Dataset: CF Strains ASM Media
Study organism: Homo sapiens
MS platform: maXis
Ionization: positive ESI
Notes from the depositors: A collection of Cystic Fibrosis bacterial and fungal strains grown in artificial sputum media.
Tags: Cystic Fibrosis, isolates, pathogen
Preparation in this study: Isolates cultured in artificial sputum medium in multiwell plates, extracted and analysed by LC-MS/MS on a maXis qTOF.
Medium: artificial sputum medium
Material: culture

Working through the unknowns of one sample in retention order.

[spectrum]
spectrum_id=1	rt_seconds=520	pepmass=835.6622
184.075 | 100.0 (C12H10NO+)
185.077 | 24.3
362.683 | 12.8
577.511 | 17.6
652.602 | 16.1
652.639 | 13.0
676.516 | 12.1
776.595 | 14.9 (C44H84NNaO6P+ loss of C3H9N)
818.571 | 17.3
835.663 | 16.9 (C47H93N2NaO6P+ precursor)
-> Best ion formula, uncertain: C47H93N2NaO6P+. Another ion of the same compound would help confirm this.

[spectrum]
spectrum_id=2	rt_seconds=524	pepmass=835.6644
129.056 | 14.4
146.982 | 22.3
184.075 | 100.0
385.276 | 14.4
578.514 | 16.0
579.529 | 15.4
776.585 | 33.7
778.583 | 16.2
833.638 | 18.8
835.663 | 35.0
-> Best ion formula, uncertain: C49H92N2O6P+. This scan alone may not settle the call.

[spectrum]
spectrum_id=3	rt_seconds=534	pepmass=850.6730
104.108 | 7.5 (C5H14NO+)
184.074 | 100.0
185.077 | 29.4
186.082 | 7.7
274.974 | 7.3
504.363 | 7.5
792.608 | 11.5
794.585 | 7.0
808.004 | 12.7
850.681 | 10.4
-> Best ion formula, uncertain: C48H94NNaO7P+. Another ion of the same compound would help confirm this.

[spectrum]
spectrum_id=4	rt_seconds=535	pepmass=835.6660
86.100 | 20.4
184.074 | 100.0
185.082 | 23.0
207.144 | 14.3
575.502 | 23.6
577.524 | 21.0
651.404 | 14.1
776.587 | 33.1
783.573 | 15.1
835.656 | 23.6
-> C49H92N2O6P+; most likely C49H93N2O7P as [M+H-H2O]+. No structure assigned.

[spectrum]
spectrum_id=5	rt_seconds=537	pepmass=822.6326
146.983 | 12.5 (C4H4O4P+)
155.107 | 6.4 (C9H15O2+)
168.944 | 7.5
184.074 | 100.0
463.489 | 6.6 (C32H63O+)
618.585 | 6.8 (C40H76NO3+)
763.564 | 17.2 (C45H80O7P+ loss of C3H9N)
764.571 | 13.7
797.601 | 6.4
822.634 | 10.6 (C48H89NO7P+ precursor)
-> Tentatively the lipid PC O-40:5 (C48H88NO7P, [M+H]+).

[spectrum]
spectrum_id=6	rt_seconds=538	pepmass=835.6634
184.074 | 100.0
185.081 | 18.7
262.053 | 22.4
577.521 | 16.8
578.519 | 18.1
773.512 | 24.5
774.502 | 20.6
777.592 | 28.9 (C45H82N2O6P+ loss of C4H10)
833.583 | 19.8
835.664 | 44.5 (C49H92N2O6P+ precursor)
-> Best ion formula, uncertain: C49H92N2O6P+. This scan alone may not settle the call.

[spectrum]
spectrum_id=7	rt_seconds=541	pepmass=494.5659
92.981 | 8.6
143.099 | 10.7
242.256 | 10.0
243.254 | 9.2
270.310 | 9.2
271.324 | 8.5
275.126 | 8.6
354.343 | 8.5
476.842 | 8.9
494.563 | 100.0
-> Best ion formula, uncertain: C34H72N+. This scan alone may not settle the call.

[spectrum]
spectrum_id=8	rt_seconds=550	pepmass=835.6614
184.075 | 100.0 (C12H10NO+)
481.246 | 15.6
577.514 | 20.0
652.600 | 16.1 (C44H78NO2+)
653.596 | 11.4
723.501 | 11.4
776.585 | 20.7
776.624 | 10.4
777.591 | 19.5 (C45H82N2O6P+ loss of C4H10)
835.666 | 30.6 (C49H92N2O6P+ precursor)
-> Tentatively the lipid SM 44:4;O3 (C49H93N2O7P, [M+H-H2O]+). This scan alone may not settle the call.

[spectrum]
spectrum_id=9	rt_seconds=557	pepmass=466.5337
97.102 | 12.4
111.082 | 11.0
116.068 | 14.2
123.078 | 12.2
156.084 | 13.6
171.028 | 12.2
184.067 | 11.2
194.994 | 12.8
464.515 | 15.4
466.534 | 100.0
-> Best ion formula, uncertain: C32H68N+.

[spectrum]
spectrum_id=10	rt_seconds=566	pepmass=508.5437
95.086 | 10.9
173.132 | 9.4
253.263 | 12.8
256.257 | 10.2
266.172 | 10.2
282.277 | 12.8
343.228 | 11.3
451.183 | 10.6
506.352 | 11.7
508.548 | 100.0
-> Best ion formula, uncertain: C34H70NO+. This scan alone may not settle the call.

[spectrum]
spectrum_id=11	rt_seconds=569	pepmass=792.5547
146.982 | 8.5
184.074 | 100.0 (C5H15NO4P+)
185.079 | 14.8
186.080 | 12.8
396.338 | 6.8
605.550 | 6.9 (C39H73O4+)
651.535 | 10.7 (C43H71O4+)
652.534 | 6.6
653.547 | 10.3
654.560 | 7.7
-> Best ion formula, uncertain: C45H79NO8P+. Class: Glycerophospholipids.

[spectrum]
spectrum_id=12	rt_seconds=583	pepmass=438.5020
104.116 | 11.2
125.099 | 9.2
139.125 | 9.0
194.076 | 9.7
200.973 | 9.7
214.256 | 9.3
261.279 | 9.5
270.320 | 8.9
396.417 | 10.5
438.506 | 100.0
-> Best ion formula, uncertain: C30H64N+. This scan alone may not settle the call.

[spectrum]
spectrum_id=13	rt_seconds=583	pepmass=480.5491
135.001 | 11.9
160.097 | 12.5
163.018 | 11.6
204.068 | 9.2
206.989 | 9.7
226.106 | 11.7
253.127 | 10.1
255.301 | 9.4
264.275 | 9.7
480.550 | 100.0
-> Best ion formula, uncertain: C33H70N+. This scan alone may not settle the call.

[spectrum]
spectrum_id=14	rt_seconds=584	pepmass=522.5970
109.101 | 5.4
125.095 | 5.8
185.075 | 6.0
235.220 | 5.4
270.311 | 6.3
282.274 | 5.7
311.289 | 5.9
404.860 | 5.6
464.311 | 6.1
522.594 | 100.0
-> Best ion formula, uncertain: C36H76N+.

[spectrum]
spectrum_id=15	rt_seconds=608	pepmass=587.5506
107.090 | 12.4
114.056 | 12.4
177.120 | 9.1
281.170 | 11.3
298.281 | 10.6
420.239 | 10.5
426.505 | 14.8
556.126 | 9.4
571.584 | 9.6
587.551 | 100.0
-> Best ion formula, uncertain: C36H72N2NaO2+. Another ion of the same compound would help confirm this.

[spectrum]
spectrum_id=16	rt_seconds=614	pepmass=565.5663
281.294 | 38.6 (C18H37N2+)
282.280 | 98.6 (C18H36NO+)
283.283 | 18.4
299.305 | 36.4 (C18H39N2O+)
309.329 | 25.8
310.310 | 100.0 (C20H40NO+)
311.316 | 27.6
312.326 | 12.8 (C20H42NO+)
327.336 | 34.1 (C20H43N2O+)
328.334 | 11.2
-> [M+H]+ of C36H72N2O2; probably N-[2-(hexadecanoylamino)ethyl]octadecanamide, CCCCCCCCCCCCCCCCCC(=O)NCCNC(=O)CCCCCCCCCCCCCCC or a near isomer.
Ranked candidates for C36H72N2O2 [M+H]+: N-[2-(hexadecanoylamino)ethyl]octadecanamide, CCCCCCCCCCCCCCCCCC(=O)NCCNC(=O)CCCCCCCCCCCCCCC (0.71); other (0.29)

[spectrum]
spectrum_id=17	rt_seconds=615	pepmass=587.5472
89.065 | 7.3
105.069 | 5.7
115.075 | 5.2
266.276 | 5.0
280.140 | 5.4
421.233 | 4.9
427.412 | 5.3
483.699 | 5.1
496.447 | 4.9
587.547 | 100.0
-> Best ion formula, uncertain: C36H72N2NaO2+. Another ion of the same compound would help confirm this.

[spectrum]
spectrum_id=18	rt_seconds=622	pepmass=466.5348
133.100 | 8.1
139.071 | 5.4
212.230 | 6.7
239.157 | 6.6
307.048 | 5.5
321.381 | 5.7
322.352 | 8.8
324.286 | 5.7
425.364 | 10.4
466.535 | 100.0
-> Best ion formula, uncertain: C32H68N+.

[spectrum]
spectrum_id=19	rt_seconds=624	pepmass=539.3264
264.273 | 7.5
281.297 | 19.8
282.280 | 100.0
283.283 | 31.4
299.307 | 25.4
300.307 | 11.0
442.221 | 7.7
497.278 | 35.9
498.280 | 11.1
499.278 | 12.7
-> Best ion formula, uncertain: C31H49NaO4P+. Another ion of the same compound would help confirm this. Much of the strong signal is not assigned to this ion.

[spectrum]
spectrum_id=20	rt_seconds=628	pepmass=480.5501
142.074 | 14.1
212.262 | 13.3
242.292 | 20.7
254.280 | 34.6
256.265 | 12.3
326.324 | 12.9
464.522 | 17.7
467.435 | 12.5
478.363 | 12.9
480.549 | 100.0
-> Best ion formula, uncertain: C33H70N+. Much of the strong signal is not assigned to this ion.

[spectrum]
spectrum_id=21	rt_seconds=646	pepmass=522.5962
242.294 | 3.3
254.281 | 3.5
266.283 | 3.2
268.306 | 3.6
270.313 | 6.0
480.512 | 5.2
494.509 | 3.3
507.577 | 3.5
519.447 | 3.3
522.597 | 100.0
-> Best ion formula, uncertain: C36H76N+.

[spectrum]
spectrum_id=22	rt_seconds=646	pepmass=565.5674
281.295 | 17.4 (C18H37N2+)
282.281 | 100.0 (C18H36NO+)
283.281 | 14.6
284.291 | 9.0
299.308 | 7.6
309.324 | 17.6 (C20H41N2+)
310.311 | 79.4 (C20H40NO+)
311.317 | 18.9
312.316 | 9.1
327.338 | 16.0 (C20H43N2O+)
-> [M+H]+ of C36H72N2O2; probably N-[2-(hexadecanoylamino)ethyl]octadecanamide, CCCCCCCCCCCCCCCCCC(=O)NCCNC(=O)CCCCCCCCCCCCCCC or a near isomer. Class: Fatty Acyls.
Ranked candidates for C36H72N2O2 [M+H]+: N-[2-(hexadecanoylamino)ethyl]octadecanamide, CCCCCCCCCCCCCCCCCC(=O)NCCNC(=O)CCCCCCCCCCCCCCC (0.74); other (0.26)

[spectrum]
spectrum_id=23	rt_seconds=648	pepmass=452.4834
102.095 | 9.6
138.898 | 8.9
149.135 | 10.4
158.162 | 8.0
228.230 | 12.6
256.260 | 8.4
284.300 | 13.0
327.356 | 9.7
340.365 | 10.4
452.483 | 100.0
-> Best ion formula, uncertain: C30H62NO+. This scan alone may not settle the call.

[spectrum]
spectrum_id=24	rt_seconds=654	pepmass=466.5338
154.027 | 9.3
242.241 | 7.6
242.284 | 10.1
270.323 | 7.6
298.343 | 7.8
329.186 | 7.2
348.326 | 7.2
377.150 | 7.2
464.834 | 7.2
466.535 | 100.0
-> Best ion formula, uncertain: C32H68N+.

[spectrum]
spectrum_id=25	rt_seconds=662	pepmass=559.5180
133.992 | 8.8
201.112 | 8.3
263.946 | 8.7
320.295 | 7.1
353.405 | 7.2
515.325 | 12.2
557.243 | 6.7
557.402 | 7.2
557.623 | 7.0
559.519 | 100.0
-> Best ion formula, uncertain: C34H68N2NaO2+. Another ion of the same compound would help confirm this.

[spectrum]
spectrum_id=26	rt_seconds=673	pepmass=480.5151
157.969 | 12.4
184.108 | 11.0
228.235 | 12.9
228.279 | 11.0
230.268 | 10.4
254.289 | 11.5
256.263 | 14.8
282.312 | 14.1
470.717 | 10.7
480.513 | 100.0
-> Best ion formula, uncertain: C32H66NO+. This scan alone may not settle the call.

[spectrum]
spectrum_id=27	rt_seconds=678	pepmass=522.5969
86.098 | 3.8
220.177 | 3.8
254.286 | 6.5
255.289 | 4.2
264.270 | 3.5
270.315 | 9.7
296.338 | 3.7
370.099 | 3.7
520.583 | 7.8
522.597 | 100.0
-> Best ion formula, uncertain: C36H76N+.

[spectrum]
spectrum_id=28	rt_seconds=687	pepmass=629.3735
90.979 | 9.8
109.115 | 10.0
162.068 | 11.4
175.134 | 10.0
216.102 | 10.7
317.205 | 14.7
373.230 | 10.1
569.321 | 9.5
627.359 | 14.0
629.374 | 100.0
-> Best ion formula, uncertain: C38H55NaO4P+. Another ion of the same compound would help confirm this.

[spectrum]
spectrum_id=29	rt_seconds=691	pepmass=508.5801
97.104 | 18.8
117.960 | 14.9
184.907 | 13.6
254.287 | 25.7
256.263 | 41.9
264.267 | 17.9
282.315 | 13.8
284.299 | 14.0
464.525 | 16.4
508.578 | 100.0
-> Best ion formula, uncertain: C35H74N+. This scan alone may not settle the call. Much of the strong signal is not assigned to this ion.

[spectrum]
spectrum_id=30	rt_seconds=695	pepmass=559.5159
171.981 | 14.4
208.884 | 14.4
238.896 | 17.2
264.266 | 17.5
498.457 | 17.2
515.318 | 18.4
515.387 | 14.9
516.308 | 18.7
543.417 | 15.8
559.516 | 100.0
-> Best ion formula, uncertain: C34H68N2NaO2+. Another ion of the same compound would help confirm this. Much of the strong signal is not assigned to this ion.

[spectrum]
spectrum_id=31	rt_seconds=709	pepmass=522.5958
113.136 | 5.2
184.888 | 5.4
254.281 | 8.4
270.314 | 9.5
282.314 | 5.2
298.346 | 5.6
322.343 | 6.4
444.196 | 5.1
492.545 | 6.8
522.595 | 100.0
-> Best ion formula, uncertain: C36H76N+.

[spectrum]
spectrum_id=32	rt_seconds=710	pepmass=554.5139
95.084 | 11.3 (C7H11+)
107.046 | 10.9
157.123 | 12.0 (C9H17O2+)
252.267 | 13.5 (C17H34N+)
254.289 | 11.8
264.268 | 100.0 (C18H34N+)
265.271 | 26.7
282.281 | 25.9 (C18H36NO+)
530.353 | 11.5
551.633 | 32.1
-> C34H68NO4+; most likely C34H67NO4 as [M+H]+. No structure assigned. Class: Sphingolipids.

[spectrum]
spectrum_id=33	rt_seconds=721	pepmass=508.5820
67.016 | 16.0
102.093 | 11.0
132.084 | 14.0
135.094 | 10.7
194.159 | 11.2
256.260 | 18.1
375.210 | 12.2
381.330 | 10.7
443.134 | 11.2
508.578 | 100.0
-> Best ion formula, uncertain: C35H74N+. This scan alone may not settle the call. Much of the strong signal is not assigned to this ion.

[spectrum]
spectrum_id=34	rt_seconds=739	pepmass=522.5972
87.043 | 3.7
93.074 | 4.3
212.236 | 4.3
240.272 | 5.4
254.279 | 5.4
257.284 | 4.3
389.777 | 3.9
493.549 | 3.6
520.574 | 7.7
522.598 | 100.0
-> Best ion formula, uncertain: C36H76N+.
